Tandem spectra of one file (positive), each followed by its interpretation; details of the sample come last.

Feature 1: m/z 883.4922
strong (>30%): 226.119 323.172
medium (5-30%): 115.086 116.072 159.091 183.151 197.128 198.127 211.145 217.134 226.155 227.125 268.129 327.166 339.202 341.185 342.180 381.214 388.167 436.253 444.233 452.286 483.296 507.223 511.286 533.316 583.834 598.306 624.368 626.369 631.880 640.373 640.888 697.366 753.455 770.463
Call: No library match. Formula: undetermined. Fragments with one fitting formula: 159.091 C10H11N2+, 115.086 C5H11N2O+. Retention time: 307 s.

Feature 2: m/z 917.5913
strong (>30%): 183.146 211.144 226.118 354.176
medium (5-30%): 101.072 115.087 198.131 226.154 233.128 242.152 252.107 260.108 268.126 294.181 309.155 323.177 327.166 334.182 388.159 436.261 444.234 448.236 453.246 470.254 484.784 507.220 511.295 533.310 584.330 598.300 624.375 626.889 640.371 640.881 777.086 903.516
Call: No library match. Formula: undetermined. Fragments with one fitting formula: 101.072 C4H9N2O+. Retention time: 320 s.

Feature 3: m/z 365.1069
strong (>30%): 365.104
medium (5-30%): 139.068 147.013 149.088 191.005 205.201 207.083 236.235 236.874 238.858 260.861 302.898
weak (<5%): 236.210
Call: Best ion formula, uncertain: C12H22NaO11+. This scan alone may not settle the call. Retention time: 727 s.

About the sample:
Organism: Homo sapiens
Instrument: maXis
Sample metadata: method: positive ESI, C18 RP-UPLC, maXis Impact, 5 uL injection; clinical group: healthy; material: breast milk; extract: methanol-water (4:1)
